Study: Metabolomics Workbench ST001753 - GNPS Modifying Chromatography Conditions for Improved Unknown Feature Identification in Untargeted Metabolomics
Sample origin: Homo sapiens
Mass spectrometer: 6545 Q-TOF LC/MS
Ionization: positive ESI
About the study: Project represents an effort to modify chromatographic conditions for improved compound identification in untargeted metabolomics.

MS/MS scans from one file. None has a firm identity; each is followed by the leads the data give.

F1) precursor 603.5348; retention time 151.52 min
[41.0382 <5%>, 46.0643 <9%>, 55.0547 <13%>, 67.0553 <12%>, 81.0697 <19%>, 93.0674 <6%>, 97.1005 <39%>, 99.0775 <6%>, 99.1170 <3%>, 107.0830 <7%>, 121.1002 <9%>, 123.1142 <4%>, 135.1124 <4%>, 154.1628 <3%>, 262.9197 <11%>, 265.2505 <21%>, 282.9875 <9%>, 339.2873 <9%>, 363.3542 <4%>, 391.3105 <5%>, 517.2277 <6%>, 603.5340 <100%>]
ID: Tentative composition C39H71O4+.

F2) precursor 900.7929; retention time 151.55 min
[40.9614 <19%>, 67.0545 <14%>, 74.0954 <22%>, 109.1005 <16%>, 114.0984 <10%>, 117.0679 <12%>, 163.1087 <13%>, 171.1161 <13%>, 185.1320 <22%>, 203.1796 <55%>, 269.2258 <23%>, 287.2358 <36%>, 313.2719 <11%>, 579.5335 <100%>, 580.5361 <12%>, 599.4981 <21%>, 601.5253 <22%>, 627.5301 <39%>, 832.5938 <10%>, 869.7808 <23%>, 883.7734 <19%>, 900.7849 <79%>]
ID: Low-mass fragments fit 171.1161 C13H15+, 109.1005 C8H13+, 67.0545 C5H7+.

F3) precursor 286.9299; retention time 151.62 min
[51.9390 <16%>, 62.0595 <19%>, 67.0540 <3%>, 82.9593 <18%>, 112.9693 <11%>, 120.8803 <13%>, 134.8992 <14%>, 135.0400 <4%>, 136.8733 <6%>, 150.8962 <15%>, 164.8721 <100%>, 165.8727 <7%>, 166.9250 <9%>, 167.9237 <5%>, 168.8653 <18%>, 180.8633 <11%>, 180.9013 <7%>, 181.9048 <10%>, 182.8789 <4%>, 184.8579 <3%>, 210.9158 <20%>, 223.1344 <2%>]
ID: Likely inorganic or metal-containing ion. Estimated probability 0.80.

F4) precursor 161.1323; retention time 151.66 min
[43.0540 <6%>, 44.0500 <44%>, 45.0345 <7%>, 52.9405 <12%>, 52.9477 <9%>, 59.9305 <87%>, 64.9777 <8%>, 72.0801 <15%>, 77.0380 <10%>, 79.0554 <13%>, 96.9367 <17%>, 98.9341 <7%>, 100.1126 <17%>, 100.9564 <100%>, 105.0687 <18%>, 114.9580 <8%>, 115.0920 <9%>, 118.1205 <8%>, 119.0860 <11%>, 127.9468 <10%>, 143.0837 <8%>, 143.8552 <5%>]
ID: Precursor loses C3H6 to 119.0860, C4H8 to 105.0687. Low-mass fragments fit 77.0380 C6H5+, 43.0540 C3H7+.

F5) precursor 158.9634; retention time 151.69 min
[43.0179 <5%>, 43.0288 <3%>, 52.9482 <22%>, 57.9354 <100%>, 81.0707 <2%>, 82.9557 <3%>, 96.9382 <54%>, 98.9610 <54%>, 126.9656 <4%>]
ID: Likely inorganic or metal-containing ion. Estimated probability 0.80.

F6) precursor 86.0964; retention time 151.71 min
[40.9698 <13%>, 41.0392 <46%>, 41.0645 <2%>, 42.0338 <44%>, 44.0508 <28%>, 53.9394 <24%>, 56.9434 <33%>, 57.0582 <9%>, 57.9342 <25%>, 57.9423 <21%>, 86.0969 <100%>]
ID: Composition C5H12N+; not identified further. A better scan would help confirm this.

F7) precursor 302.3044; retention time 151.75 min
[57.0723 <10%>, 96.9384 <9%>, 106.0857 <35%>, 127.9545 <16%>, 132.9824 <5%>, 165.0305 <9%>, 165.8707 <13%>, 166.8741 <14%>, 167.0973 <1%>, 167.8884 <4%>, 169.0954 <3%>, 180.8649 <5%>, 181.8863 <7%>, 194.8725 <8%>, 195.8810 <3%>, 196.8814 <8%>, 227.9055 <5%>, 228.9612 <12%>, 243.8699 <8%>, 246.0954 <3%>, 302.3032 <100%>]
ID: Composition C18H40NO2+; not identified further.

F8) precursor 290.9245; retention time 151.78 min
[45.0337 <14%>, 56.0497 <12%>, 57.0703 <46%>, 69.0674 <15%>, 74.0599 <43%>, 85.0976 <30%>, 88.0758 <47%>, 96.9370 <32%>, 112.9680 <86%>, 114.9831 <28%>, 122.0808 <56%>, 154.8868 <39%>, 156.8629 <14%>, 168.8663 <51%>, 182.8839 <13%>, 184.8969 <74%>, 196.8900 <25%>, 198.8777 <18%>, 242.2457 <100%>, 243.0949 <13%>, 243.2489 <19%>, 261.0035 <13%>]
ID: Low-mass fragments fit 88.0758 C4H10NO+, 74.0599 C3H8NO+, 57.0703 C4H9+, 56.0497 C3H6N+, 45.0337 C2H5O+.

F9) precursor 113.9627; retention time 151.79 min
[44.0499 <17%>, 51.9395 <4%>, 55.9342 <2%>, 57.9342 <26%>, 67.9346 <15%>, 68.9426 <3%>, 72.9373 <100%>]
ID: Likely inorganic or metal-containing ion. Estimated probability 0.80.

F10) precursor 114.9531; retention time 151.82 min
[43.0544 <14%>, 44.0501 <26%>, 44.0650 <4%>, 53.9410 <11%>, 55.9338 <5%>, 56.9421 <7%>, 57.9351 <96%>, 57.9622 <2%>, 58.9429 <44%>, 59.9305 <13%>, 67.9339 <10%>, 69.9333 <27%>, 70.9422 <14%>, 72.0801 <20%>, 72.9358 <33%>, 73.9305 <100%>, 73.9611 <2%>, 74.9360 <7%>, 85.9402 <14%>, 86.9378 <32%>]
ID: Likely inorganic or metal-containing ion. Estimated probability 0.80.

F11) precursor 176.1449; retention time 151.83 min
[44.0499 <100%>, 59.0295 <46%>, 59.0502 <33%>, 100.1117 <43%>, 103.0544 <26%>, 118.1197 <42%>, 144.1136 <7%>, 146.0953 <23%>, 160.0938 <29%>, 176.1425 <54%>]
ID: Low-mass fragments fit 103.0544 C8H7+, 100.1117 C6H14N+, 44.0499 C2H6N+.

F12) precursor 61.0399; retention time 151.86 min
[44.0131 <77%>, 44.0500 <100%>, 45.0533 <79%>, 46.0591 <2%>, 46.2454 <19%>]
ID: Tentative composition CH5N2O+.

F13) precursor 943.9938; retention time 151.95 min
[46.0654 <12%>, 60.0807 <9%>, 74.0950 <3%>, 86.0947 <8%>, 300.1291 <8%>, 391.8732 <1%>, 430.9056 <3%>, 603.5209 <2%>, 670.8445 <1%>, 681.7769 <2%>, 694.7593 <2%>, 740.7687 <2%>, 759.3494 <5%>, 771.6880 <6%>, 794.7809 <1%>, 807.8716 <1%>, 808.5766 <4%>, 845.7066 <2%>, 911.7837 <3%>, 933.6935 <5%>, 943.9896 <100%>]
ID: Low-mass fragments fit 60.0807 C3H10N+, 46.0654 C2H8N+.

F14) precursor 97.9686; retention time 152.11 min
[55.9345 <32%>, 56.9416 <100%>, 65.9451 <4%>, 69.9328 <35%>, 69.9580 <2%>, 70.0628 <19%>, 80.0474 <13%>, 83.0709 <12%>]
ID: Likely inorganic or metal-containing ion. Estimated probability 0.80.

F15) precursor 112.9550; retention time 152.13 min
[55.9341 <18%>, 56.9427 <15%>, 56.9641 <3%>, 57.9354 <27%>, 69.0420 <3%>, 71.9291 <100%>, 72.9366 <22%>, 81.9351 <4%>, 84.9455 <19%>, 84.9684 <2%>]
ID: Likely inorganic or metal-containing ion. Estimated probability 0.80.

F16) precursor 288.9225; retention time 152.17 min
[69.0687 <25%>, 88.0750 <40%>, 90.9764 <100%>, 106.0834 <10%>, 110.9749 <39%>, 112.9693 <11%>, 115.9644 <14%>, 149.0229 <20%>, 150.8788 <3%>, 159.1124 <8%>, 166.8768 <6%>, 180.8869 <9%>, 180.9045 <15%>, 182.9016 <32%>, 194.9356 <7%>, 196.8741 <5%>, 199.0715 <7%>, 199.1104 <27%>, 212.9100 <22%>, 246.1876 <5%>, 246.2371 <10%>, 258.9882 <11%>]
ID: Low-mass fragments fit 88.0750 C4H10NO+.

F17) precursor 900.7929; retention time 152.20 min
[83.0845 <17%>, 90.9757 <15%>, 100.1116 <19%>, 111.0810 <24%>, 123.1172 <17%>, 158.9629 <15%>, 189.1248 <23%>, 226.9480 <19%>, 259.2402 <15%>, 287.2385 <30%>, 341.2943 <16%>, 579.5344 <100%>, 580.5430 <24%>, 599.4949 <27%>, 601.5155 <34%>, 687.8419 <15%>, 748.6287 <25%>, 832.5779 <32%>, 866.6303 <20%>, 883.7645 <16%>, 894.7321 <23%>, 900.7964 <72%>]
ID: Precursor loses NH3 to 883.7645. Low-mass fragments fit 123.1172 C9H15+, 100.1116 C6H14N+.

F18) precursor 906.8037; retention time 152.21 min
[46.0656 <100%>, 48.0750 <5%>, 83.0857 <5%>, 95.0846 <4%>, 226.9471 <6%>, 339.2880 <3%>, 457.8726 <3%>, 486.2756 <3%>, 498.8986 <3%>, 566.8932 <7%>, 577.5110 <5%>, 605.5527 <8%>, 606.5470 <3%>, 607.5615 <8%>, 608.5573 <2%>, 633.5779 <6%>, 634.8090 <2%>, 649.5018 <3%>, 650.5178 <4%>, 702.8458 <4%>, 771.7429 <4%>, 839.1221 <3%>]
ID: Low-mass fragments fit 83.0857 C6H11+, 46.0656 C2H8N+.

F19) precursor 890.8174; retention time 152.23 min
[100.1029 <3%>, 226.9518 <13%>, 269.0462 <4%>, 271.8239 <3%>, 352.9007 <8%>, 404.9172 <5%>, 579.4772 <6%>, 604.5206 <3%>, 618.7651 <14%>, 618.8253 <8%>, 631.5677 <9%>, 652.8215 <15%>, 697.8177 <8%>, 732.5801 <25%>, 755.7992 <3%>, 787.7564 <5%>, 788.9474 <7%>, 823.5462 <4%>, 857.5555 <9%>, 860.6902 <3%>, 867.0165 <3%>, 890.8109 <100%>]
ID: Tentative composition C56H108NO6+. A better scan would help confirm this.

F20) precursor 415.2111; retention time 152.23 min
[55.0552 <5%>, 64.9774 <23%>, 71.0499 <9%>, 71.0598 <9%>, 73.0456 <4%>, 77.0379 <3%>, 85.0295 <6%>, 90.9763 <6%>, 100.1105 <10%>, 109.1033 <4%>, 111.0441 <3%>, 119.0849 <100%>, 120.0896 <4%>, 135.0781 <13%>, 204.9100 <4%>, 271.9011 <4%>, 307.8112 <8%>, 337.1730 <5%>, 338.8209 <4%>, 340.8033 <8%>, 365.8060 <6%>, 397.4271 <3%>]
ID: C24H31O6+; most likely C24H30O6 as [M+H]+. No structure assigned. Estimated probability 0.72.
Peak assignments: 119.0849: C9H11+; 71.0499: C4H7O+
Ranked candidates for C24H30O6 [M+H]+: 0.19 Austinoneol, C=C1C2(C)CC3=C(C)C4(C=CC(=O)OC4(C)C)CCC3(C)C1(C(=O)OC)C(=O)C2O; 0.81 not listed

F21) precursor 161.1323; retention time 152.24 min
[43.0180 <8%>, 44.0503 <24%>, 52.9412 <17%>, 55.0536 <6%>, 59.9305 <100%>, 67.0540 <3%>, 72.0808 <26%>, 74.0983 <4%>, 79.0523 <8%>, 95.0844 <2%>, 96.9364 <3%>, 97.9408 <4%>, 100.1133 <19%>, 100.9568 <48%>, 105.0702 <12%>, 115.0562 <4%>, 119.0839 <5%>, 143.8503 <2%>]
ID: Precursor loses C4H8 to 105.0702. Low-mass fragments fit 105.0702 C8H9+, 55.0536 C4H7+.

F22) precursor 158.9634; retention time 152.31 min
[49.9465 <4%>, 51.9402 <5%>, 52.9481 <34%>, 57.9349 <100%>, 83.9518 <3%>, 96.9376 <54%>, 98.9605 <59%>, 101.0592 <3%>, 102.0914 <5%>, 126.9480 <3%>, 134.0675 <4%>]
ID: Likely inorganic or metal-containing ion. Estimated probability 0.80.
